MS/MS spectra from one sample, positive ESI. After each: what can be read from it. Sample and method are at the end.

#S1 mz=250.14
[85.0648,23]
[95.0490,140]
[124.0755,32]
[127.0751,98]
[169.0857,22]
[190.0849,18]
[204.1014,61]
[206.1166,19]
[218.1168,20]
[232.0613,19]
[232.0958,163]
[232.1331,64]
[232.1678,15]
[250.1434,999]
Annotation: By mass alone: 127.0751 C7H11O2+, 124.0755 C7H10NO+, 95.0490 C6H7O+, 85.0648 C5H9O+. Retention 3.0 min.

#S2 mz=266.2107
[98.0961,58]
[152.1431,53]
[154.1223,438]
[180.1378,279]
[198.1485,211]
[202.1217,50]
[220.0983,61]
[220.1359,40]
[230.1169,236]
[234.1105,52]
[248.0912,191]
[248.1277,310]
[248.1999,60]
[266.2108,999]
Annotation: By mass alone: 154.1223 C9H16NO+, 152.1431 C10H18N+, 98.0961 C6H12N+. Retention 3.6 min.

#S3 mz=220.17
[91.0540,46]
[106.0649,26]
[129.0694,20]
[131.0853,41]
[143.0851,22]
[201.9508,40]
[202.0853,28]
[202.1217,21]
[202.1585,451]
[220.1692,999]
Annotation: By mass alone: 131.0853 C10H11+, 106.0649 C7H8N+, 91.0540 C7H7+. Retention 4.4 min.

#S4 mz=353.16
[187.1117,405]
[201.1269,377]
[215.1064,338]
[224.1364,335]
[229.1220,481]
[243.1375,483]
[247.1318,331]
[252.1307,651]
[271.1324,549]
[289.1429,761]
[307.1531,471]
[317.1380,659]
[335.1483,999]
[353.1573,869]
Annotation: No confident match or formula. Retention 5.4 min.

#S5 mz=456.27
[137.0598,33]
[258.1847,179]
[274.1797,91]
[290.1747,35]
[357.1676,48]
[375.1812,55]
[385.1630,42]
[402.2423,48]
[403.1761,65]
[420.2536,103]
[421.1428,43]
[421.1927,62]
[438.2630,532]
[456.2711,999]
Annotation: By mass alone: 137.0598 C8H9O2+. Retention 5.9 min.

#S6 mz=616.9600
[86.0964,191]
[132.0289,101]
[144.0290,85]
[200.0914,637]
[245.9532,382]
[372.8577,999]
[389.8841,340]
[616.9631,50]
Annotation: By mass alone: 144.0290 C5H6NO4+, 86.0964 C5H12N+. Possible markers: 86.0964 (leucine or isoleucine immonium). Retention 7.7 min.

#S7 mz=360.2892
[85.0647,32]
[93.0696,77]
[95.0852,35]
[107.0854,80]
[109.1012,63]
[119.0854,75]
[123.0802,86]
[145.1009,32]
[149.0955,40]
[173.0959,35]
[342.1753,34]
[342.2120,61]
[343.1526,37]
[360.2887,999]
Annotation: By mass alone: 149.0955 C10H13O+, 123.0802 C8H11O+, 119.0854 C9H11+, 109.1012 C8H13+, 107.0854 C8H11+, 95.0852 C7H11+, 93.0696 C7H9+, 85.0647 C5H9O+. Retention 8.4 min.

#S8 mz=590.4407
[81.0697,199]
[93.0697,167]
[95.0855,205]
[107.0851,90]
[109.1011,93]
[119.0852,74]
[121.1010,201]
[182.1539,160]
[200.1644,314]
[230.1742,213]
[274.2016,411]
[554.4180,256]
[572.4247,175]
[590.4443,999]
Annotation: By mass alone: 121.1010 C9H13+, 119.0852 C9H11+, 109.1011 C8H13+, 107.0851 C8H11+, 95.0855 C7H11+, 93.0697 C7H9+, 81.0697 C6H9+. Retention 8.5 min.

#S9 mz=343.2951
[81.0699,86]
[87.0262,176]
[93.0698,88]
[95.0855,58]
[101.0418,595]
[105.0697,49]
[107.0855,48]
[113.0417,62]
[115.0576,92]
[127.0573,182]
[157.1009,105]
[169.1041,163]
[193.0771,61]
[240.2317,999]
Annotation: By mass alone: 95.0855 C7H11+, 93.0698 C7H9+, 81.0699 C6H9+. Retention 8.5 min.

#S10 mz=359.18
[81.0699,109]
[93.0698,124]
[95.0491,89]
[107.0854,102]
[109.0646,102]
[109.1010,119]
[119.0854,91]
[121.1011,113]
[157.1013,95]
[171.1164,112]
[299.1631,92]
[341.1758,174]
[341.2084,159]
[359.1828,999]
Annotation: By mass alone: 171.1164 C13H15+, 157.1013 C12H13+, 121.1011 C9H13+, 119.0854 C9H11+, 109.1010 C8H13+, 109.0646 C7H9O+, 107.0854 C8H11+, 95.0491 C6H7O+, 93.0698 C7H9+, 81.0699 C6H9+. Retention 9.0 min.

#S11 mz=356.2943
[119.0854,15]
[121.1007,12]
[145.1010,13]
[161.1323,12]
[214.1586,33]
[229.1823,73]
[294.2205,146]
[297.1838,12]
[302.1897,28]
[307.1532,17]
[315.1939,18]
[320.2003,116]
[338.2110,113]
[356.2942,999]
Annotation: By mass alone: 161.1323 C12H17+, 121.1007 C9H13+, 119.0854 C9H11+. Retention 9.0 min.

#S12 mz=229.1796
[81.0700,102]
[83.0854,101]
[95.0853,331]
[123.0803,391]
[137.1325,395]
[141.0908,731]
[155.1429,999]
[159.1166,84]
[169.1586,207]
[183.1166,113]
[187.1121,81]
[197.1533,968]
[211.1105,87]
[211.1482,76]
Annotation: By mass alone: 169.1586 C11H21O+, 155.1429 C10H19O+, 141.0908 C8H13O2+, 137.1325 C10H17+, 95.0853 C7H11+, 83.0854 C6H11+, 81.0700 C6H9+. Retention 9.6 min.

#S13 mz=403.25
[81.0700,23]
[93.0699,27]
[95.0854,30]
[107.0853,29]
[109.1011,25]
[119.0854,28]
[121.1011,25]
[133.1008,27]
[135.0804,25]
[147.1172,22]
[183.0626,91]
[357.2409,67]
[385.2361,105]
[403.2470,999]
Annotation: By mass alone: 135.0804 C9H11O+, 121.1011 C9H13+, 119.0854 C9H11+, 109.1011 C8H13+, 107.0853 C8H11+, 95.0854 C7H11+, 93.0699 C7H9+, 81.0700 C6H9+. Retention 9.6 min.

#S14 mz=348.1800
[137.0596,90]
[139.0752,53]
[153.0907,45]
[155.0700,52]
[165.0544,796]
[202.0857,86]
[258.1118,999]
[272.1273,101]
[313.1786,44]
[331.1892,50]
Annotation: By mass alone: 155.0700 C8H11O3+, 139.0752 C8H11O2+, 137.0596 C8H9O2+. Retention 9.7 min.

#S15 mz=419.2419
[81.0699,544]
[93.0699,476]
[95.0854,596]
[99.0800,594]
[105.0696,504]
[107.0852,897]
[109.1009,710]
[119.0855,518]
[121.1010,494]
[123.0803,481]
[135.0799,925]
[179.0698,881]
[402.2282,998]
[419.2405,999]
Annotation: By mass alone: 135.0799 C9H11O+, 123.0803 C8H11O+, 121.1010 C9H13+, 119.0855 C9H11+, 109.1009 C8H13+, 107.0852 C8H11+, 105.0696 C8H9+, 99.0800 C6H11O+, 95.0854 C7H11+, 93.0699 C7H9+, 81.0699 C6H9+. Retention 9.8 min.

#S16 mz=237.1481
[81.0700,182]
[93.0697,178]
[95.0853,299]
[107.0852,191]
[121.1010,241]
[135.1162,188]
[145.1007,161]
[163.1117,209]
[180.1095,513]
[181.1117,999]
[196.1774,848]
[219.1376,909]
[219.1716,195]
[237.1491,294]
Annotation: By mass alone: 163.1117 C11H15O+, 135.1162 C10H15+, 121.1010 C9H13+, 107.0852 C8H11+, 95.0853 C7H11+, 93.0697 C7H9+, 81.0700 C6H9+. Retention 10.3 min.

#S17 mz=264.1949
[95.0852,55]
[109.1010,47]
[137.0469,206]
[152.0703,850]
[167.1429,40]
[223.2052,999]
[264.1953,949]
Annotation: By mass alone: 152.0703 C8H10NO2+, 95.0852 C7H11+. Retention 10.8 min.

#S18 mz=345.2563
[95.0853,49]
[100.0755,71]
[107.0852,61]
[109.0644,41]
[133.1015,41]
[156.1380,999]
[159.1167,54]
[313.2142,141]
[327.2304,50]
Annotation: By mass alone: 159.1167 C12H15+, 156.1380 C9H18NO+, 107.0852 C8H11+, 100.0755 C5H10NO+. Retention 11.0 min.

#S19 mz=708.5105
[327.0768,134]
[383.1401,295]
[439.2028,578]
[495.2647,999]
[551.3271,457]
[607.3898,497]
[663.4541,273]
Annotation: No confident match or formula. Retention 11.1 min.

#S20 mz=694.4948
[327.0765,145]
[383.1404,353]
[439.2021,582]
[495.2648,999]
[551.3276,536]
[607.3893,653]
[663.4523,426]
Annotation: Unknown. Retention 11.1 min.

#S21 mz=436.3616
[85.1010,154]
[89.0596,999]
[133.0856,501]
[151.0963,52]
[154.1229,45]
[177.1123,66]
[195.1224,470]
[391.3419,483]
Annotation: By mass alone: 151.0963 C6H15O4+, 89.0596 C4H9O2+, 85.1010 C6H13+. Possible markers: 89.0596 (polyethylene glycol unit). Retention 11.5 min.
